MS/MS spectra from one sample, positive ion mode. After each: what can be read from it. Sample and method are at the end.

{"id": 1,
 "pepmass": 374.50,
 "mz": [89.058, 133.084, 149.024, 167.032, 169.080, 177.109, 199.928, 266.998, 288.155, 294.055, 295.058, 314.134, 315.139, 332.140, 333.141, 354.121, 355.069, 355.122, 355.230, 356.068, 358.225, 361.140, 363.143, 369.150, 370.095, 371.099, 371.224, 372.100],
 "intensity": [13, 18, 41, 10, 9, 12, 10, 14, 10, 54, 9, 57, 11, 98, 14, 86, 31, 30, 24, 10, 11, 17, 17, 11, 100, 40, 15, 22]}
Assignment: Reads as siloxane background ion. This scan alone may not settle the call. Estimated probability 0.93. Retention 8.1 min.

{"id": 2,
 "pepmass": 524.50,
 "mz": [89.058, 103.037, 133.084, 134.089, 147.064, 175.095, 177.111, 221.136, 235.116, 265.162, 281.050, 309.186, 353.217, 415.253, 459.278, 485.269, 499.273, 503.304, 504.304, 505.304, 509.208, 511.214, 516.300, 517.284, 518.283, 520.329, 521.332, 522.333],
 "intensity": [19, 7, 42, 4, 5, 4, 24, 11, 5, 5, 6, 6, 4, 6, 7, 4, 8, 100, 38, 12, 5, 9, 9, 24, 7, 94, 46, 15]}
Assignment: Reads as siloxane background ion. This scan alone may not settle the call. Estimated probability 0.93. Retention 8.1 min.

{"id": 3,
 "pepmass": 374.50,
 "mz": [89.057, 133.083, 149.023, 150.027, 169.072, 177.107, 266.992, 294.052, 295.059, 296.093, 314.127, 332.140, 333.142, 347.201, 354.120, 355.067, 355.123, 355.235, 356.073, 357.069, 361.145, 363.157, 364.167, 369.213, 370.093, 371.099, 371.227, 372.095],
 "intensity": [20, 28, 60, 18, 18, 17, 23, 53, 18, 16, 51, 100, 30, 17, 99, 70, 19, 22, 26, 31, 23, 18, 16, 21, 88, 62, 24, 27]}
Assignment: Reads as siloxane background ion. This scan alone may not settle the call. Estimated probability 0.93. Retention 8.1 min.

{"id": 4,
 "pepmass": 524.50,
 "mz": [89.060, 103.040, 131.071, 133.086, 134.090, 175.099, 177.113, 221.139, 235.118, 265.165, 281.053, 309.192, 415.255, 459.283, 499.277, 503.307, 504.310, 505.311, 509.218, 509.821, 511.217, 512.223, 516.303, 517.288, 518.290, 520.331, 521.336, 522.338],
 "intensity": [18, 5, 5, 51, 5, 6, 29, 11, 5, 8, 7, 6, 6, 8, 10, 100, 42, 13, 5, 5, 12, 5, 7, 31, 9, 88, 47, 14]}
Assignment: Reads as siloxane background ion. This scan alone may not settle the call. Estimated probability 0.93. Retention 8.1 min.

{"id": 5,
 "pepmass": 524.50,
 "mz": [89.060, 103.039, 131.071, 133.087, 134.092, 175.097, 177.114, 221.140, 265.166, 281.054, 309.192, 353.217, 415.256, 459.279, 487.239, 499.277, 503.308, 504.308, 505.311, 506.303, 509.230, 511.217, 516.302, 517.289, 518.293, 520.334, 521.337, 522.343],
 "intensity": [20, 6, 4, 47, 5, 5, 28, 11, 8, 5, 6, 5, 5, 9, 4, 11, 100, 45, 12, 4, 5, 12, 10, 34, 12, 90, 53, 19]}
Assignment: Reads as siloxane background ion. This scan alone may not settle the call. Estimated probability 0.93. Retention 8.1 min.

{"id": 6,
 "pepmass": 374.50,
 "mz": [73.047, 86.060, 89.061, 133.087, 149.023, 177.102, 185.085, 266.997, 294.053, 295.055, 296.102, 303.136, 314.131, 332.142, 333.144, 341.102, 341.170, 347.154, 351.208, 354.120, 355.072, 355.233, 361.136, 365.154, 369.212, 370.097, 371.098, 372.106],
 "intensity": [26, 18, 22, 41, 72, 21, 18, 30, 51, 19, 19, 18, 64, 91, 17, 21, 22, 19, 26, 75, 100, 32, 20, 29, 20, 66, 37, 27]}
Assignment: Reads as siloxane background ion. This scan alone may not settle the call. Estimated probability 0.93. Retention 8.1 min.

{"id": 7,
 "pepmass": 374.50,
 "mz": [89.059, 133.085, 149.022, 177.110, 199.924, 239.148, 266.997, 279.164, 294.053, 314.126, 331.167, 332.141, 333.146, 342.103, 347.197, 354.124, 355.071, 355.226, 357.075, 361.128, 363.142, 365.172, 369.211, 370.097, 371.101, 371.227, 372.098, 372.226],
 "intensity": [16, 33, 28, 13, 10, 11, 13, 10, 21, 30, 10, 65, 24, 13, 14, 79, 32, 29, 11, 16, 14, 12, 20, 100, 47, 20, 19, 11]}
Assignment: Reads as siloxane background ion. This scan alone may not settle the call. Estimated probability 0.93. Retention 8.1 min.

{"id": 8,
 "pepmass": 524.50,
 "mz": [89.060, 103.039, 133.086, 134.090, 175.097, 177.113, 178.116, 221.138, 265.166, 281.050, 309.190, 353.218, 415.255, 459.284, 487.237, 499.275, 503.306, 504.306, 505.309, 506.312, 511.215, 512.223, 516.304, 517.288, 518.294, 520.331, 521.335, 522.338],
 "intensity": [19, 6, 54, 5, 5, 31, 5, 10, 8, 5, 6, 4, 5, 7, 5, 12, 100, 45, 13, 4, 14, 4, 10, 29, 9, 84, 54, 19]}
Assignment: Reads as siloxane background ion. This scan alone may not settle the call. Estimated probability 0.93. Retention 8.1 min.

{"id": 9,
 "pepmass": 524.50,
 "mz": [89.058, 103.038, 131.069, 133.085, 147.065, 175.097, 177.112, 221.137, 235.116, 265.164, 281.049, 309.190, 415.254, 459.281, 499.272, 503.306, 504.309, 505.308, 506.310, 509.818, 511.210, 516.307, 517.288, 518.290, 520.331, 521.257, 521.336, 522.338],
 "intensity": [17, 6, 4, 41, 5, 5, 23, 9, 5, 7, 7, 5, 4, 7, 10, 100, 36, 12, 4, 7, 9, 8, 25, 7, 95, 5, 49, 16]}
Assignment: Reads as siloxane background ion. This scan alone may not settle the call. Estimated probability 0.93. Retention 8.1 min.

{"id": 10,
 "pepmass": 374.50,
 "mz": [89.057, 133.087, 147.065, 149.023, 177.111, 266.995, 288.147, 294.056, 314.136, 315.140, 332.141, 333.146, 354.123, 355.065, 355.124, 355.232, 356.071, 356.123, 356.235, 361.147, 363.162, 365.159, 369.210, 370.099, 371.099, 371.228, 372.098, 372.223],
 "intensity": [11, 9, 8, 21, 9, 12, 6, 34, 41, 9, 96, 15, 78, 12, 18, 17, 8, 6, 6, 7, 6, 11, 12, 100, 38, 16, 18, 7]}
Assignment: Reads as siloxane background ion. This scan alone may not settle the call. Estimated probability 0.93. Retention 8.0 min.

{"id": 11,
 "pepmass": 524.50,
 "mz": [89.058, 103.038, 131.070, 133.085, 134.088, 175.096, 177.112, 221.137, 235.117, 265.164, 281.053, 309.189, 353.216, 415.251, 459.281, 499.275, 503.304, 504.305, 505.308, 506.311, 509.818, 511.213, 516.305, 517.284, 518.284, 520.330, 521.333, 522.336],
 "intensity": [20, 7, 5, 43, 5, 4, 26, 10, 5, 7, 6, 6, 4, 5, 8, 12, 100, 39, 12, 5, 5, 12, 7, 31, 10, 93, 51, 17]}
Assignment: Reads as siloxane background ion. This scan alone may not settle the call. Estimated probability 0.93. Retention 8.1 min.

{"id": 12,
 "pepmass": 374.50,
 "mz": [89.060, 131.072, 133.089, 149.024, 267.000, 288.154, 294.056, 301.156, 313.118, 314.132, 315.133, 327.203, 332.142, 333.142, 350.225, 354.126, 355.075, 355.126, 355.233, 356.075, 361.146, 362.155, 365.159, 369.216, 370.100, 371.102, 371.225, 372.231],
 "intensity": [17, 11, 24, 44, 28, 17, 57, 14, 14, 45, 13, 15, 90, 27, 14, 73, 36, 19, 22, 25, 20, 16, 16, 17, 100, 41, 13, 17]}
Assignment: Reads as siloxane background ion. This scan alone may not settle the call. Estimated probability 0.93. Retention 8.1 min.

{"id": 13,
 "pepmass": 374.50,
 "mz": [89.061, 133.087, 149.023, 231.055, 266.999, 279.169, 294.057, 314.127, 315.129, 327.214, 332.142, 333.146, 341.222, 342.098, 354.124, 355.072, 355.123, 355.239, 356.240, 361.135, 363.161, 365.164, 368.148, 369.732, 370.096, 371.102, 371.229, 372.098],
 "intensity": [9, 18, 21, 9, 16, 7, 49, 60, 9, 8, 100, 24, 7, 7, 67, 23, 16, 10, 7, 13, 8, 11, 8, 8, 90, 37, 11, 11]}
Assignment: Reads as siloxane background ion. This scan alone may not settle the call. Estimated probability 0.93. Retention 8.0 min.

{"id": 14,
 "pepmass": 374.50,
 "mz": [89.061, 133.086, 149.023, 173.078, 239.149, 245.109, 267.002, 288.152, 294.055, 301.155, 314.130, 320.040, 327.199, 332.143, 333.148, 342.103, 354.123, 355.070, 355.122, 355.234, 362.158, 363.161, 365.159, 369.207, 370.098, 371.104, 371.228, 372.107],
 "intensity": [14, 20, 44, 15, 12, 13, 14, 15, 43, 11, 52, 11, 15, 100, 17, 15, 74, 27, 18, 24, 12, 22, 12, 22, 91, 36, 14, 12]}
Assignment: Reads as siloxane background ion. This scan alone may not settle the call. Estimated probability 0.93. Retention 8.1 min.

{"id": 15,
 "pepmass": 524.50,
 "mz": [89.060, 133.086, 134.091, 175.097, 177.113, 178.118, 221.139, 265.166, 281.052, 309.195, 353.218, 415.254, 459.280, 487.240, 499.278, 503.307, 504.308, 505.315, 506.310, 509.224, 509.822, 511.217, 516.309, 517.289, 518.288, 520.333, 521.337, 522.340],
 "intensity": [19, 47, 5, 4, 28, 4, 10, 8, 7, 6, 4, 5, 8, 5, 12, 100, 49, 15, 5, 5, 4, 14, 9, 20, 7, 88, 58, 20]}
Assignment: Reads as siloxane background ion. This scan alone may not settle the call. Estimated probability 0.93. Retention 8.1 min.

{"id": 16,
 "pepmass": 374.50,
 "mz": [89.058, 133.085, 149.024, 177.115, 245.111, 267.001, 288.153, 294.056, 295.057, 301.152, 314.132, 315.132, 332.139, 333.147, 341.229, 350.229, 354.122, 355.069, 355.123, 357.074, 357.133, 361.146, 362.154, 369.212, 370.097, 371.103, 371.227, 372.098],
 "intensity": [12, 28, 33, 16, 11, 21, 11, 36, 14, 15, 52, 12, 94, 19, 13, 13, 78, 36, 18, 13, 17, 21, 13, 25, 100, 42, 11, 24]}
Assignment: Reads as siloxane background ion. This scan alone may not settle the call. Estimated probability 0.93. Retention 8.1 min.

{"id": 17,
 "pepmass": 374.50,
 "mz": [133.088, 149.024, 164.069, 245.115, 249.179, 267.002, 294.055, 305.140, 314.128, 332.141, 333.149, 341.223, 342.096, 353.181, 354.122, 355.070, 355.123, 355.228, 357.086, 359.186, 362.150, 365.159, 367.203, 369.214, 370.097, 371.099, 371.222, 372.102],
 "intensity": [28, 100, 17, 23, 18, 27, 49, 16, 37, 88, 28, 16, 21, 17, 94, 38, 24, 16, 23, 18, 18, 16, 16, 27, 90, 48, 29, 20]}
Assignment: Reads as siloxane background ion. This scan alone may not settle the call. Estimated probability 0.93. Retention 8.1 min.

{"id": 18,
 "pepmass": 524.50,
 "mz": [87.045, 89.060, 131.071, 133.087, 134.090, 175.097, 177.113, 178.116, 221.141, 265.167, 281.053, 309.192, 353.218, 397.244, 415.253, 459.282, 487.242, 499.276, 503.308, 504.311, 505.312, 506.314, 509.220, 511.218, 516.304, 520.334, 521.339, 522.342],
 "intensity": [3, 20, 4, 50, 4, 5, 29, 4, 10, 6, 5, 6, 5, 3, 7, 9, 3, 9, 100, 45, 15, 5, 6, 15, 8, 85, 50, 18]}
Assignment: Reads as siloxane background ion. This scan alone may not settle the call. Estimated probability 0.93. Retention 8.0 min.

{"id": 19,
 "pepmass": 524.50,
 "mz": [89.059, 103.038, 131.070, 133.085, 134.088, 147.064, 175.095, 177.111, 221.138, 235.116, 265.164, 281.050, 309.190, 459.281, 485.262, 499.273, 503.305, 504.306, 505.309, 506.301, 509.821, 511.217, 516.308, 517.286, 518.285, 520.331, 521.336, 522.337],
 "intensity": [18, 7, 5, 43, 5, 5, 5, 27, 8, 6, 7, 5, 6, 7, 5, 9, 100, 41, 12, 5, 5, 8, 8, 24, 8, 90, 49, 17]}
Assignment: Reads as siloxane background ion. This scan alone may not settle the call. Estimated probability 0.93. Retention 8.1 min.

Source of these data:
Source: Homo sapiens
MS platform: TripleTOF 5600+
Study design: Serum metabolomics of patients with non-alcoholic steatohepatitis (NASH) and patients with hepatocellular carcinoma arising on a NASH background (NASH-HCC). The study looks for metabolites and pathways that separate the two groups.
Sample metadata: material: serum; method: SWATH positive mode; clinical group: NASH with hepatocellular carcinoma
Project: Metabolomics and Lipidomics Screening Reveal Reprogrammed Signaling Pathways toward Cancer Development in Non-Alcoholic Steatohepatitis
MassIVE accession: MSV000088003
